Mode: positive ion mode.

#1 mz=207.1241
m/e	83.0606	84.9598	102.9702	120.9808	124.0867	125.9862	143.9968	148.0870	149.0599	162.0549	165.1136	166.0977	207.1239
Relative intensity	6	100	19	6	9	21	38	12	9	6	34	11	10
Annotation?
The ion is C10H15N4O+. A better scan would help confirm this. Much of the strong signal is not assigned to this ion. RT = 291 s

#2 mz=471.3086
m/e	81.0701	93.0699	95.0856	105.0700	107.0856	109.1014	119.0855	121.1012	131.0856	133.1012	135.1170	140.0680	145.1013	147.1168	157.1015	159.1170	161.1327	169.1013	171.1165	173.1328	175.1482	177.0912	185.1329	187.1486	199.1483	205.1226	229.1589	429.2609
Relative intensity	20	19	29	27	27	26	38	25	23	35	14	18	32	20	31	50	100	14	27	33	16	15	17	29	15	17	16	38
ion	C6H9+	C7H9+	C7H11+	C8H9+	C8H11+	C8H13+	C9H11+	C9H13+	C10H11+	C10H13+	C10H15+	-	C11H13+	C11H15+	C12H13+	C12H15+	C12H17+	C13H13+	C13H15+	C13H17+	C13H19+	C11H13O2+	C14H17+	C14H19+	C15H19+	C13H17O2+	C16H21O+	C26H37O5+ loss of C3H6
Which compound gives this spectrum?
Tentative composition C29H43O5+. RT = 213 s

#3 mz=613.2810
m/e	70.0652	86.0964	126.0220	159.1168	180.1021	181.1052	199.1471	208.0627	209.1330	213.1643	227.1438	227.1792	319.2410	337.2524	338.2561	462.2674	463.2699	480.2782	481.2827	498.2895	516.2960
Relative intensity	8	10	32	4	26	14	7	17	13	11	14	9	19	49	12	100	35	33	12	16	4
ion	C4H8N+	C5H12N+	C2H8NO3S+	C12H15+	C10H14NO2+	C11H17S+	C15H19+	C7H14NO4S+	-	C16H21+	C16H19O+	C17H23+	-	-	-	-	-	-	-	C23H48NO6S2+ loss of C3HNO4	-
Which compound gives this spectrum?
Tentatively 3-Sulfocholyltaurine, CC(CCC(=O)NCCS(=O)(=O)O)C1CCC2C3C(O)CC4CC(OS(=O)(=O)O)CCC4(C)C3CC(O)C12C or a related isomer (C26H45NO10S2, [M+NH4]+). Class: Steroids and steroid derivatives. RT = 217 s.
Ranked candidates for C26H45NO10S2 [M+NH4]+: 3-Sulfocholyltaurine, CC(CCC(=O)NCCS(=O)(=O)O)C1CCC2C3C(O)CC4CC(OS(=O)(=O)O)CCC4(C)C3CC(O)C12C 28% | CC(CCC(=O)NCCS(=O)(=O)O)C1CCC2C3C(OS(=O)(=O)O)CC4CC(O)CCC4(C)C3CC(O)C12C 14% | CC(CCC(=O)NCCS(=O)(=O)O)C1CCC2C3C(O)CC4CC(O)CCC4(C)C3CC(OS(=O)(=O)O)C12C (in silico) 3% | something else 55%

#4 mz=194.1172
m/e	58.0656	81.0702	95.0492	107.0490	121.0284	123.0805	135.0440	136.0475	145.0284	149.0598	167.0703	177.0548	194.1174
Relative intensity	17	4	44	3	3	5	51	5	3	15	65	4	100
ion	C3H8N+ loss of C8H8O2	C6H9+ loss of C5H7NO2	C6H7O+ loss of C5H9NO	C7H7O+ loss of C4H9NO	C7H5O2+ loss of C4H11N	C8H11O+ loss of C3H5NO	C8H7O2+ loss of C3H9N	-	-	C9H9O2+ loss of C2H7N	-	-	C11H16NO2+ (precursor)
What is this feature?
C11H16NO2+; most likely C11H15NO2 as [M+H]+. No structure assigned. RT = 288 s

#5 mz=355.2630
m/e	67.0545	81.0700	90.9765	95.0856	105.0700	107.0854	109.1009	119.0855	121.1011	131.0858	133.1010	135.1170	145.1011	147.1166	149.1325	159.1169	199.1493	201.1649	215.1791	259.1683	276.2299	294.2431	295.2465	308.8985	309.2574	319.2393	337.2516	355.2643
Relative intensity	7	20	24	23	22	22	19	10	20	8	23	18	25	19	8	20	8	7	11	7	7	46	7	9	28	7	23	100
ion	C5H7+	C6H9+	-	C7H11+	C8H9+	C8H11+	C8H13+	C9H11+	C9H13+	C10H11+	C10H13+	C10H15+	C11H13+	C11H15+	C11H17+	C12H15+ loss of C12H20O2	C15H19+ loss of C9H16O2	C15H21+ loss of C9H14O2	C16H23+ loss of C8H12O2	C17H23O2+ loss of C7H12	-	-	-	-	C23H33+ loss of CH2O2	-	C24H33O+ loss of H2O	C24H35O2+ (precursor)
Best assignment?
Tentative composition C24H35O2+. May be an in-source fragment. RT = 270 s

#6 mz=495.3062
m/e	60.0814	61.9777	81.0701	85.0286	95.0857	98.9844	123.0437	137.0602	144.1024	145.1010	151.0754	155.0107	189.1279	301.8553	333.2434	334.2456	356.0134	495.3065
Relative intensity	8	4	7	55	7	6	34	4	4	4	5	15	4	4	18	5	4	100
ion	-	-	C6H9+	C4H5O2+	C7H11+	-	C7H7O2+	C8H9O2+	-	C11H13+	C9H11O2+	-	C13H17O+	-	C21H33O3+ loss of C8H11NaO2	-	-	C29H44NaO5+ (precursor)
What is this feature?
C29H44NaO5+; most likely C29H44O5 as [M+Na]+. No structure assigned. This ion alone may not settle the call. RT = 273 s

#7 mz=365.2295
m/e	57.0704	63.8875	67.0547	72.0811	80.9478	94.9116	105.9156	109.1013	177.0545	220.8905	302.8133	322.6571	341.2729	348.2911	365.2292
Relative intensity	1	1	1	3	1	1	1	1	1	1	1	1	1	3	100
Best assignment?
Low-mass fragments fit 109.1013 C8H13+, 72.0811 C4H10N+, 67.0547 C5H7+, 57.0704 C4H9+. Formula: undetermined. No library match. RT = 272 s

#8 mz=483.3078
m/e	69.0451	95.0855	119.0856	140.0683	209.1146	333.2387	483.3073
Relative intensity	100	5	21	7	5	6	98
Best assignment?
The ion is C28H44NaO5+. A better scan would help confirm this. RT = 289 s

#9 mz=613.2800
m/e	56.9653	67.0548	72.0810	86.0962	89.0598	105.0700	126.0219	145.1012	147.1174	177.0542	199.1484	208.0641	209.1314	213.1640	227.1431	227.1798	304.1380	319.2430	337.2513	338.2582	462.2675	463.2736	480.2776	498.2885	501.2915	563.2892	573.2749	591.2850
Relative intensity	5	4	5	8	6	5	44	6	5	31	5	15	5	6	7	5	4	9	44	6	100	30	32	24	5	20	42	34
ion	-	C5H7+	C4H10N+	C5H12N+	C4H9O2+	C8H9+	C2H8NO3S+	C11H13+	C11H15+	C10H9O3+	C15H19+	C7H14NO4S+	-	C16H21+	C16H19O+	C17H23+	-	-	-	-	-	-	C22H42NO10+ loss of C4H7NS2	C23H48NO6S2+ loss of C3HNO4	C23H49O7S2+ loss of C3N2O3	-	C25H49O10S2+ loss of CN2	-
Which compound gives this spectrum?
Tentatively 3-Sulfocholyltaurine, CC(CCC(=O)NCCS(=O)(=O)O)C1CCC2C3C(O)CC4CC(OS(=O)(=O)O)CCC4(C)C3CC(O)C12C or a related isomer (C26H45NO10S2, [M+NH4]+). Class: Steroids and steroid derivatives. RT = 238 s.
Ranked candidates for C26H45NO10S2 [M+NH4]+: 3-Sulfocholyltaurine, CC(CCC(=O)NCCS(=O)(=O)O)C1CCC2C3C(O)CC4CC(OS(=O)(=O)O)CCC4(C)C3CC(O)C12C 27% | CC(CCC(=O)NCCS(=O)(=O)O)C1CCC2C3C(OS(=O)(=O)O)CC4CC(O)CCC4(C)C3CC(O)C12C 14% | CC(CCC(=O)NCCS(=O)(=O)O)C1CCC2C3C(O)CC4CC(O)CCC4(C)C3CC(OS(=O)(=O)O)C12C (in silico) 3% | something else 56%

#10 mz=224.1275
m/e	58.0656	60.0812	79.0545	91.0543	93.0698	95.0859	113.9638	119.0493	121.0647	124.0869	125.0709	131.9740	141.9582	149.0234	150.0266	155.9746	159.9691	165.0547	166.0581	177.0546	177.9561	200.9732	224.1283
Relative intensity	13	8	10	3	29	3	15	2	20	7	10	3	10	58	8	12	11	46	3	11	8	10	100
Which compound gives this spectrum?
Tentative composition C12H18NO3+. RT = 261 s

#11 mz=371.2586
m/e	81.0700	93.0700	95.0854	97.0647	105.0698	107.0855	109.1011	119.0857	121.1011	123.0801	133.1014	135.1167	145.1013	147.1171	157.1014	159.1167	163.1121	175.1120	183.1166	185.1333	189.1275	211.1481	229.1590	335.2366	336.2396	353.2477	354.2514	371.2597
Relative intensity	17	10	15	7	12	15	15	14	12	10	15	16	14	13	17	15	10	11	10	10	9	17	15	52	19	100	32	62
ion	C6H9+	C7H9+	C7H11+	C6H9O+	C8H9+	C8H11+	C8H13+	C9H11+	C9H13+	C8H11O+	C10H13+	C10H15+	C11H13+	C11H15+	C12H13+	C12H15+	C11H15O+	C12H15O+ loss of C12H20O2	C14H15+ loss of C10H20O3	C14H17+ loss of C10H18O3	C13H17O+ loss of C11H18O2	C16H19+ loss of C8H16O3	C16H21O+ loss of C8H14O2	C24H31O+ loss of 2 H2O	-	C24H33O2+ loss of H2O	-	C24H35O3+ (precursor)
What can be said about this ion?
C24H35O3+; most likely C24H38O5 as [M+H-2H2O]+. No structure assigned. Class: Steroids and steroid derivatives. RT = 250 s.
Ranked candidates for C24H38O5 [M+H-2H2O]+: CC(CCC(=O)O)C1CCC2C3C(=CC(O)C12C)C1(C)CCC(O)CC1CC3O 12% | CC(CCC(=O)O)C1CCC2C3C(=O)C(O)C4CC(O)CCC4(C)C3CCC12C 10% | CC(CCC(=O)O)C1CCC2C3C(O)C=C4CC(O)CCC4(C)C3C(O)CC12C 3% | something else 75%

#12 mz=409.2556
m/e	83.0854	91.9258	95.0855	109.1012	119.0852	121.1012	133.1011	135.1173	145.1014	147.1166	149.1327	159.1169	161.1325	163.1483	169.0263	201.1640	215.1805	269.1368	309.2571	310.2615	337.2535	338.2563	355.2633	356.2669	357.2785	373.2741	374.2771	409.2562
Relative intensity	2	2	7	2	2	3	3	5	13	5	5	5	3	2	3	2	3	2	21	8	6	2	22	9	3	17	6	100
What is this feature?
The ion is C21H38NaO6+. This ion alone may not settle the call. RT = 280 s

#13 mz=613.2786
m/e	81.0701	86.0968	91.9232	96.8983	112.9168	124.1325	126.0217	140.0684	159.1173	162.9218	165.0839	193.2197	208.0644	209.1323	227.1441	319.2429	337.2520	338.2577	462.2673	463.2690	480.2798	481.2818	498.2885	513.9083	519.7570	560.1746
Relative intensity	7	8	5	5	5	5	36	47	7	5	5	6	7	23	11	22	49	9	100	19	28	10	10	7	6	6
ion	C6H9+	C5H12N+	-	-	-	-	C2H8NO3S+	-	C12H15+	-	-	-	C7H14NO4S+	-	C16H19O+	-	-	-	C22H40NO9+ loss of C4H9NOS2	-	-	-	C23H48NO6S2+ loss of C3HNO4	-	-	-
Identity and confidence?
Tentatively 3-Sulfocholyltaurine, CC(CCC(=O)NCCS(=O)(=O)O)C1CCC2C3C(O)CC4CC(OS(=O)(=O)O)CCC4(C)C3CC(O)C12C or a related isomer (C26H45NO10S2, [M+NH4]+). Class: Steroids and steroid derivatives. RT = 249 s.
Ranked candidates for C26H45NO10S2 [M+NH4]+: 3-Sulfocholyltaurine, CC(CCC(=O)NCCS(=O)(=O)O)C1CCC2C3C(O)CC4CC(OS(=O)(=O)O)CCC4(C)C3CC(O)C12C 28% | CC(CCC(=O)NCCS(=O)(=O)O)C1CCC2C3C(OS(=O)(=O)O)CC4CC(O)CCC4(C)C3CC(O)C12C 14% | CC(CCC(=O)NCCS(=O)(=O)O)C1CCC2C3C(O)CC4CC(O)CCC4(C)C3CC(OS(=O)(=O)O)C12C (in silico) 3% | something else 55%

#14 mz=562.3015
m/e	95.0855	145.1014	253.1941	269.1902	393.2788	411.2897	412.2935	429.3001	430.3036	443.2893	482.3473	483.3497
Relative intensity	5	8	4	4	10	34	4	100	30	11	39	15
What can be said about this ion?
Tentative composition C27H48NO9S+. RT = 224 s

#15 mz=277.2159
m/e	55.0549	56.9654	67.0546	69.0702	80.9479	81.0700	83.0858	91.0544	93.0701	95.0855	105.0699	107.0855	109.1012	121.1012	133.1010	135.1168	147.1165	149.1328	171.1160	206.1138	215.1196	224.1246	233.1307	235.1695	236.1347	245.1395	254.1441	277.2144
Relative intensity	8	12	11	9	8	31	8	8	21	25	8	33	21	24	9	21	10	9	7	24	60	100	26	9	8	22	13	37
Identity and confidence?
The ion is C18H29O2+. May be an in-source fragment. RT = 270 s

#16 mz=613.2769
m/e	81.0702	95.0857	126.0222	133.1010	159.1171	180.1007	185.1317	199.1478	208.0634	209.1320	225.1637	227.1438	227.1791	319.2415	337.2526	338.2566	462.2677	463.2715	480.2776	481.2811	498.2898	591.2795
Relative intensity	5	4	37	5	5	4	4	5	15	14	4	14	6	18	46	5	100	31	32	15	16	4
ion	C6H9+	C7H11+	C2H8NO3S+	C10H13+	C12H15+	C10H14NO2+	C14H17+	C15H19+	C7H14NO4S+	-	C17H21+	C16H19O+	C17H23+	-	-	-	-	-	C22H42NO10+ loss of C4H7NS2	-	C23H48NO6S2+ loss of C3HNO4	-
Which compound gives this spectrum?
Tentatively 3-Sulfocholyltaurine, CC(CCC(=O)NCCS(=O)(=O)O)C1CCC2C3C(O)CC4CC(OS(=O)(=O)O)CCC4(C)C3CC(O)C12C or a related isomer (C26H45NO10S2, [M+NH4]+). Class: Steroids and steroid derivatives. RT = 227 s.
Ranked candidates for C26H45NO10S2 [M+NH4]+: 3-Sulfocholyltaurine, CC(CCC(=O)NCCS(=O)(=O)O)C1CCC2C3C(O)CC4CC(OS(=O)(=O)O)CCC4(C)C3CC(O)C12C 28% | CC(CCC(=O)NCCS(=O)(=O)O)C1CCC2C3C(OS(=O)(=O)O)CC4CC(O)CCC4(C)C3CC(O)C12C 14% | CC(CCC(=O)NCCS(=O)(=O)O)C1CCC2C3C(O)CC4CC(O)CCC4(C)C3CC(OS(=O)(=O)O)C12C (in silico) 3% | something else 55%

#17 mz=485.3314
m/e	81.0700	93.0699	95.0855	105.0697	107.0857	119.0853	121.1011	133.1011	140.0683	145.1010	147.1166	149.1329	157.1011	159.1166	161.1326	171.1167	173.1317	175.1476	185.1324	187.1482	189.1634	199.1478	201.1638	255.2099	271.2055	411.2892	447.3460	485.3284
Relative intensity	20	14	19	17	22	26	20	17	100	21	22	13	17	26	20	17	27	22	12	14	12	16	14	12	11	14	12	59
ion	C6H9+	C7H9+	C7H11+	C8H9+	C8H11+	C9H11+	C9H13+	C10H13+	-	C11H13+	C11H15+	C11H17+	C12H13+	C12H15+	C12H17+	C13H15+	C13H17+	C13H19+	C14H17+	C14H19+	C14H21+	C15H19+	C15H21+	C19H27+	-	-	-	C23H49O10+ (precursor)
Which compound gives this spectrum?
Tentative composition C23H49O10+. The call may need more than this one scan. RT = 219 s

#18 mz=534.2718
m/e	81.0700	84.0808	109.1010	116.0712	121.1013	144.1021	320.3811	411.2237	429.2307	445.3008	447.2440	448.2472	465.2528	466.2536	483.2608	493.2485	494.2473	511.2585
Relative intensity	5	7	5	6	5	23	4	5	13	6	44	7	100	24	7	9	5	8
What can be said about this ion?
Low-mass fragments fit 116.0712 C5H10NO2+, 109.1010 C8H13+, 84.0808 C5H10N+, 81.0700 C6H9+. Candidate ion formulas, none certain: C25H44NO9S+ (86% of fragment height). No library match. RT = 244 s

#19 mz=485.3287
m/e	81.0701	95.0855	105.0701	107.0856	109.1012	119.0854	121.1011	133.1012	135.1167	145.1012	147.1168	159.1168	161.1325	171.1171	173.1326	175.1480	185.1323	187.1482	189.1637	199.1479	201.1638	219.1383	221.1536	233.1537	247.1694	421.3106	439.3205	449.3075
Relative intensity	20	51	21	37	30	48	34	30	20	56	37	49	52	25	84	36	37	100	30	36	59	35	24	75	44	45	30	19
ion	C6H9+	C7H11+	C8H9+	C8H11+	C8H13+	C9H11+	C9H13+	C10H13+	C10H15+	C11H13+	C11H15+	C12H15+	C12H17+	C13H15+	C13H17+	C13H19+	C14H17+	C14H19+	C14H21+	C15H19+	C15H21+	C14H19O2+	C14H21O2+	C15H21O2+	C16H23O2+	C29H41O2+ loss of CH2O2 + H2O	C29H43O3+ loss of CH2O2	C30H41O3+ loss of 2 H2O
Best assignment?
C30H45O5+; most likely C30H44O5 as [M+H]+. No structure assigned. Class: Prenol lipids. RT = 256 s

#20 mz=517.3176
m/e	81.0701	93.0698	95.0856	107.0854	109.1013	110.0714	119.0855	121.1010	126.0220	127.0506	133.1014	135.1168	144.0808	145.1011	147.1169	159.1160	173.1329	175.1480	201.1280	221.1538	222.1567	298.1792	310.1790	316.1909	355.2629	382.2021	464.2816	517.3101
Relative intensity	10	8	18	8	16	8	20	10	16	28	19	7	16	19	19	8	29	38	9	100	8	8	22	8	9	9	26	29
ion	C6H9+	C7H9+	C7H11+	C8H11+	C8H13+	-	C9H11+	C9H13+	-	-	C10H13+	C10H15+	-	C11H13+	C11H15+	C12H15+	C13H17+	C13H19+	C14H17O+	C14H21O2+	-	-	C17H26O5+•	-	C24H35O2+ loss of C6H10O5	-	-	C30H45O7+ (precursor)
Annotation?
Tentative composition C30H45O7+. A better scan would help confirm this. RT = 221 s

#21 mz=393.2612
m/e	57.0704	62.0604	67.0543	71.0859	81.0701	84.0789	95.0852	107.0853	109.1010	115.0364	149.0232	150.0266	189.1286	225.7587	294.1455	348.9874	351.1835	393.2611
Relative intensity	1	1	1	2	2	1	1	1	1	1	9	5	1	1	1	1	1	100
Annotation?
The ion is C21H38NaO5+. A better scan would help confirm this. RT = 302 s

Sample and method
Sample origin: Mus musculus
Acquired on: Q Exactive
Preparation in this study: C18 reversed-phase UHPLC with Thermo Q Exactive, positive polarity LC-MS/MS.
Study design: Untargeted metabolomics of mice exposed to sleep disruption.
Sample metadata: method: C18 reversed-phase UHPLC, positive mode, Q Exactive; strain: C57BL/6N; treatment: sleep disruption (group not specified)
Dataset: ONR MouseStudy
